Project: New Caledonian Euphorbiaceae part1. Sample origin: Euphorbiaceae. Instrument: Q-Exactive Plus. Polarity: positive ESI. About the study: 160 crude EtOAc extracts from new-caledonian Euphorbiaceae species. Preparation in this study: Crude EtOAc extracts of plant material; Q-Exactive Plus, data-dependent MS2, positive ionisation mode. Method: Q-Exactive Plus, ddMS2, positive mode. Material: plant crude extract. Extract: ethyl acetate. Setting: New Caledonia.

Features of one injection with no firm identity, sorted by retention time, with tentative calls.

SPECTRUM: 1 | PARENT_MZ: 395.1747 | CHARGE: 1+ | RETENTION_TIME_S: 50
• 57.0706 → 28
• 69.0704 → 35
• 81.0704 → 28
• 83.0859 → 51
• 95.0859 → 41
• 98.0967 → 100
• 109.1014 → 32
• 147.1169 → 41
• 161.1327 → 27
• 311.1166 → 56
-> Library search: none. No formula scored well. Small ions: 161.1327 C12H17+, 147.1169 C11H15+, 109.1014 C8H13+, 98.0967 C6H12N+, 95.0859 C7H11+, 83.0859 C6H11+, 81.0704 C6H9+, 69.0704 C5H9+.

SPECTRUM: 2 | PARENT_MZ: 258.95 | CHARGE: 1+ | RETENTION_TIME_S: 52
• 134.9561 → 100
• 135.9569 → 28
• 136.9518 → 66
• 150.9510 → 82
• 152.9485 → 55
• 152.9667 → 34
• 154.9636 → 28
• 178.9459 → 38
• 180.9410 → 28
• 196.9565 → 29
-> Likely inorganic or metal-containing ion. Estimated probability 0.80.

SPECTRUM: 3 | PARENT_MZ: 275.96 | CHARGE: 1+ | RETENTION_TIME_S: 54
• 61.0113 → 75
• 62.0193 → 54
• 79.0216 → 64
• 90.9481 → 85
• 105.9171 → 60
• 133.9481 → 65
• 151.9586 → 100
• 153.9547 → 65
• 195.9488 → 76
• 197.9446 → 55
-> Likely inorganic or metal-containing ion. Estimated probability 0.80.

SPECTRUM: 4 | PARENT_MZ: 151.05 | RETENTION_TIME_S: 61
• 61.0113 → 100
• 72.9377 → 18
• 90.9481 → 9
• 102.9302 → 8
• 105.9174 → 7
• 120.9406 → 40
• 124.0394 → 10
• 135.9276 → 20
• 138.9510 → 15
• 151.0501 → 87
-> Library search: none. No formula scored well. Small ions: 124.0394 C6H6NO2+.

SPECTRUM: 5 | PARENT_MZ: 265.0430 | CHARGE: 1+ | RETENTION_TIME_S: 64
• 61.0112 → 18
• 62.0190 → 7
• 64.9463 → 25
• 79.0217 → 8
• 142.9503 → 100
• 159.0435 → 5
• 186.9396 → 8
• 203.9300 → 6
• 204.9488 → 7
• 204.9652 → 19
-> Likely inorganic or metal-containing ion. Estimated probability 0.65.

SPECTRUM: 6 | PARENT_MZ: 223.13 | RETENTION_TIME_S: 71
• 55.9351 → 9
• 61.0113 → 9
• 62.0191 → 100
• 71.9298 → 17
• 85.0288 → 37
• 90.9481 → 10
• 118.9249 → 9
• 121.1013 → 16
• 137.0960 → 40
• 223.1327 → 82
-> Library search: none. No formula scored well. Small ions: 85.0288 C4H5O2+.

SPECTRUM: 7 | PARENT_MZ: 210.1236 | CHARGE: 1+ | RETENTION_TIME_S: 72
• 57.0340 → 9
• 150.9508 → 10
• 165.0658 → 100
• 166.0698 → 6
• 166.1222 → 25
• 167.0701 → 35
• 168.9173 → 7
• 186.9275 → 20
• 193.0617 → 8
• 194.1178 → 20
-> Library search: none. No formula scored well. Small ions: 57.0340 C3H5O+.

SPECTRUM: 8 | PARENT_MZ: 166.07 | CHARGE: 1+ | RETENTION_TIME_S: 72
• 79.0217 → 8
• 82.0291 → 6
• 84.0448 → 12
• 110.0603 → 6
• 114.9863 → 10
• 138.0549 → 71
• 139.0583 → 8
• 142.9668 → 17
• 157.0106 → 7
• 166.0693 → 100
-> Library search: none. No formula scored well.

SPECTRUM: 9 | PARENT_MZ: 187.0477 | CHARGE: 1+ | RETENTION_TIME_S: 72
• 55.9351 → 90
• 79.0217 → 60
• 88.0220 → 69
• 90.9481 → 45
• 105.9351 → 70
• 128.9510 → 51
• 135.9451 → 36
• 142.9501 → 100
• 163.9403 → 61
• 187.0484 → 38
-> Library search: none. No formula scored well.

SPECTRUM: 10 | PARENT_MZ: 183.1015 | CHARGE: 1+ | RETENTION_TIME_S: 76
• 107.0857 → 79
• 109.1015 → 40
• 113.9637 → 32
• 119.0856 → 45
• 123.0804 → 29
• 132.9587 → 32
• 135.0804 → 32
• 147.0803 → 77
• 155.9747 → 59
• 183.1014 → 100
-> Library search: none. No formula scored well. Small ions: 135.0804 C9H11O+, 123.0804 C8H11O+, 119.0856 C9H11+, 109.1015 C8H13+, 107.0857 C8H11+.

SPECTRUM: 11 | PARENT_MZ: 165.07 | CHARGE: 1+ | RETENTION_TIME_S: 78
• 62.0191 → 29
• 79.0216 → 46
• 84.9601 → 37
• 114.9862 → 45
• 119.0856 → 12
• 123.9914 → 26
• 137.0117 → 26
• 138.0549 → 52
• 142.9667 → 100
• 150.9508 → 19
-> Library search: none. No formula scored well.

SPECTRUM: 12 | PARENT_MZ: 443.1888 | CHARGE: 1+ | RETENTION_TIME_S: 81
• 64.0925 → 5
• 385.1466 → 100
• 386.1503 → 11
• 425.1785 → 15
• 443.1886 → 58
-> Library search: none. No formula scored well.

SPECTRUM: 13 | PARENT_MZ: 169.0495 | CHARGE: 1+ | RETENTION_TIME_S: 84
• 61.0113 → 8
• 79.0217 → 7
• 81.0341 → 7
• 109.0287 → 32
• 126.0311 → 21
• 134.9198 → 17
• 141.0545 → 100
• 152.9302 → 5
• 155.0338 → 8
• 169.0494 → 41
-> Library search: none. No formula scored well. Small ions: 141.0545 C7H9O3+, 109.0287 C6H5O2+, 81.0341 C5H5O+.

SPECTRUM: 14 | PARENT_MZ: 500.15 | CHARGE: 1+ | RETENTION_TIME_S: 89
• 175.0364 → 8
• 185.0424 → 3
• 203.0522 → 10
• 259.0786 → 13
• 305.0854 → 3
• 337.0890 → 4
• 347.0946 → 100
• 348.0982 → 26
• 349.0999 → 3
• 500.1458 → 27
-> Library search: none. No formula scored well.

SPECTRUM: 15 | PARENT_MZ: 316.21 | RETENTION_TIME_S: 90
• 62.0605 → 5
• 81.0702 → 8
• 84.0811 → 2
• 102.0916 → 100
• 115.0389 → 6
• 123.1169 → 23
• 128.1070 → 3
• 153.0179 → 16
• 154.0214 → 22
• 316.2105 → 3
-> Best ion formula, uncertain: C19H27N2O2+. What was isolated is the M+1 isotope of that ion. Estimated probability 0.61.

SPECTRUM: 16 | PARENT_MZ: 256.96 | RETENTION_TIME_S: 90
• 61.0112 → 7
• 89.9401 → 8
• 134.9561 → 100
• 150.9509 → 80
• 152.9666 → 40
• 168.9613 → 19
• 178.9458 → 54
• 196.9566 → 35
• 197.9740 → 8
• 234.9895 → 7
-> Likely inorganic or metal-containing ion. Estimated probability 0.80.

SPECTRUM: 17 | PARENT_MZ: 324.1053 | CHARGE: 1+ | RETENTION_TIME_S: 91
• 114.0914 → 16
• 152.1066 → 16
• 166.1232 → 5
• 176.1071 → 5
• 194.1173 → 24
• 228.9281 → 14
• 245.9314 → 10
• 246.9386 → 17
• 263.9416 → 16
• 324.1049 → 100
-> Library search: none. No formula scored well. Small ions: 166.1232 C10H16NO+, 114.0914 C6H12NO+.

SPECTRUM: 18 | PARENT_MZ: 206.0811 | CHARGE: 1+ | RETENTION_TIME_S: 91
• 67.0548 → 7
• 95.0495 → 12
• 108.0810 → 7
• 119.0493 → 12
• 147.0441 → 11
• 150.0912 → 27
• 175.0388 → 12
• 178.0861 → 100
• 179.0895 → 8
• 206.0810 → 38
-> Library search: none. No formula scored well. Small ions: 150.0912 C9H12NO+, 108.0810 C7H10N+, 95.0495 C6H7O+, 67.0548 C5H7+.

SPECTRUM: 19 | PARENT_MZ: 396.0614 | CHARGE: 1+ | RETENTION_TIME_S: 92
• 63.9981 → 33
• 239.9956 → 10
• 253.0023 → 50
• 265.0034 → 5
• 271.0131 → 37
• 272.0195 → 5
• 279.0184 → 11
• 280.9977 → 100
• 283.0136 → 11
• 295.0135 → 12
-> Likely iron adduct ion: FeC15H20N2O7+. Estimated probability 0.51.

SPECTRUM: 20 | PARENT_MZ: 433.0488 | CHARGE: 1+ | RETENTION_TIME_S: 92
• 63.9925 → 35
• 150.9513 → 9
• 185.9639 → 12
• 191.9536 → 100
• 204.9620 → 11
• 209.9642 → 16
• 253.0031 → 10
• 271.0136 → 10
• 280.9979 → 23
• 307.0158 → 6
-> Likely inorganic or metal-containing ion. Estimated probability 0.80.

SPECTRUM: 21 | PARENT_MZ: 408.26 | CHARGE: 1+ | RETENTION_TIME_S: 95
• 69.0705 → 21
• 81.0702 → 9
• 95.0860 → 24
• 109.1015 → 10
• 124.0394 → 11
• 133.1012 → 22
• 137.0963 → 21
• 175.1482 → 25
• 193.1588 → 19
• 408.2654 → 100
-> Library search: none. No formula scored well. Small ions: 137.0963 C9H13O+, 124.0394 C6H6NO2+, 109.1015 C8H13+, 95.0860 C7H11+, 81.0702 C6H9+, 69.0705 C5H9+.

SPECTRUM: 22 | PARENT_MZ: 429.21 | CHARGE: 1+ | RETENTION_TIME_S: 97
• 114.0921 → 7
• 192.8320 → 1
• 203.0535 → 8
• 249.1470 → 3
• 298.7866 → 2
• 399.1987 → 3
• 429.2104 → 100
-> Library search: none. No formula scored well. Small ions: 114.0921 C6H12NO+.

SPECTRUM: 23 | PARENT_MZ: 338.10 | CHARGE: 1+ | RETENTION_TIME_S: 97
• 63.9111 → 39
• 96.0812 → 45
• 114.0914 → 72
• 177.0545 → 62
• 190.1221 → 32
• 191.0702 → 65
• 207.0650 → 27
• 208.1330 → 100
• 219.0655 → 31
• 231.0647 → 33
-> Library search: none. No formula scored well. Small ions: 114.0914 C6H12NO+, 96.0812 C6H10N+.

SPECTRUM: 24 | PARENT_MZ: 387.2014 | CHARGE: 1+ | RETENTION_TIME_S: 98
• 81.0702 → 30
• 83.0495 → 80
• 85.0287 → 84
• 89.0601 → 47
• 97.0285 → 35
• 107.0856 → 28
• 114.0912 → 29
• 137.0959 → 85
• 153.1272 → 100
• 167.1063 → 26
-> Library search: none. No formula scored well. Small ions: 114.0912 C6H12NO+, 107.0856 C8H11+, 97.0285 C5H5O2+, 89.0601 C4H9O2+, 85.0287 C4H5O2+, 83.0495 C5H7O+, 81.0702 C6H9+. Commonly read as 89.0601 (polyethylene glycol unit), though other structures fit.

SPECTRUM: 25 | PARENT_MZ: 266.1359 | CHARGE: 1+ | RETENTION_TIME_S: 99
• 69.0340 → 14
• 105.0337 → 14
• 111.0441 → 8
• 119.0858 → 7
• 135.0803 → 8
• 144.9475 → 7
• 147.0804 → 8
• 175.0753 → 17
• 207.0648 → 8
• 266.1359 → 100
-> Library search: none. No formula scored well. Small ions: 111.0441 C6H7O2+, 69.0340 C4H5O+.

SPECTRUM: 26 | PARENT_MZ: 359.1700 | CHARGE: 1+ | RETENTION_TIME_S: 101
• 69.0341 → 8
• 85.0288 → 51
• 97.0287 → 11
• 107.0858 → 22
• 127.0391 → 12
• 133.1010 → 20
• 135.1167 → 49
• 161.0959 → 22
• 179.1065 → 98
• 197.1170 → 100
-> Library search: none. No formula scored well. Small ions: 127.0391 C6H7O3+, 107.0858 C8H11+, 97.0287 C5H5O2+, 85.0288 C4H5O2+, 69.0341 C4H5O+.

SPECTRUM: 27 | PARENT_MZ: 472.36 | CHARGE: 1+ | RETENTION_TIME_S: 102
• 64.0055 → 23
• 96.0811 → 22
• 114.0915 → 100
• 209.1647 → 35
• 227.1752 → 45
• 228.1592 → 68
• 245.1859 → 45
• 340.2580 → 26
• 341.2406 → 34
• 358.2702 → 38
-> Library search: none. No formula scored well. Small ions: 114.0915 C6H12NO+, 96.0811 C6H10N+.

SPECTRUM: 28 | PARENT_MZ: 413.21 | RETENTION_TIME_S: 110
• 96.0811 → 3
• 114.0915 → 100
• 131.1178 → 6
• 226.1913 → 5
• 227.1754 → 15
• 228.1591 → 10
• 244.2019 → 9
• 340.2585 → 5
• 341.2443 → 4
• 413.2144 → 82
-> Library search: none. No formula scored well. Small ions: 131.1178 C6H15N2O+, 114.0915 C6H12NO+.

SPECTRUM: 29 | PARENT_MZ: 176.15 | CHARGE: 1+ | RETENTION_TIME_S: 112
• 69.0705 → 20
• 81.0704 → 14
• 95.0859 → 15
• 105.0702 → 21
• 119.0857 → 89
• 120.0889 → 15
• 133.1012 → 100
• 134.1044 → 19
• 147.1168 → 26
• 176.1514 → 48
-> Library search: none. No formula scored well.

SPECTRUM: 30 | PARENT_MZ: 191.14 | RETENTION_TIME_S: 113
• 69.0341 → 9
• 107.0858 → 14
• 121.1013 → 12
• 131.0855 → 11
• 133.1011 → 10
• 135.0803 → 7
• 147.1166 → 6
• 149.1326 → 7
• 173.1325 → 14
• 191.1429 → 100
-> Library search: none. No formula scored well. Small ions: 149.1326 C11H17+, 147.1166 C11H15+, 131.0855 C10H11+, 69.0341 C4H5O+.

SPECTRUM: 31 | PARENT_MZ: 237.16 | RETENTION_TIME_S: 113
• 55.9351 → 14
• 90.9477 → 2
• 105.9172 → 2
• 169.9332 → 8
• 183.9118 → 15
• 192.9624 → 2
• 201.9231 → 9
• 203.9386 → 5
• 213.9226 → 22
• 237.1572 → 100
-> Likely inorganic or metal-containing ion. Estimated probability 0.80.

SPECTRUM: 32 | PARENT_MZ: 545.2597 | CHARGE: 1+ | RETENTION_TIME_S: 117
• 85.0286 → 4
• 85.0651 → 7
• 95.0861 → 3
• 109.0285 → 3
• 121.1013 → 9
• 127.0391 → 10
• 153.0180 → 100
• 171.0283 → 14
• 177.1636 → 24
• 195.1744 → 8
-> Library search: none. No formula scored well. Small ions: 127.0391 C6H7O3+, 85.0651 C5H9O+.

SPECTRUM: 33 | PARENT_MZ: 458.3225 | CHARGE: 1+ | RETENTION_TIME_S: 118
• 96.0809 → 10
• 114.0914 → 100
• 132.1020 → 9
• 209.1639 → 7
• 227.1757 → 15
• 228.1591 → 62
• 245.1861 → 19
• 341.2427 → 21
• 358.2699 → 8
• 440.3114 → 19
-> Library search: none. No formula scored well. Small ions: 132.1020 C6H14NO2+, 114.0914 C6H12NO+, 96.0809 C6H10N+.

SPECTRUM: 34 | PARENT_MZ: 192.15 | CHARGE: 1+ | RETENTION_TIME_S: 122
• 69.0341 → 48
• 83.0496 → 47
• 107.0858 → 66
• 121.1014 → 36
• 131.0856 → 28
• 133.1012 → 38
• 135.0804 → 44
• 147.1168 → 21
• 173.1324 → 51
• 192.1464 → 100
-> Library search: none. No formula scored well. Small ions: 147.1168 C11H15+, 135.0804 C9H11O+, 131.0856 C10H11+, 107.0858 C8H11+.
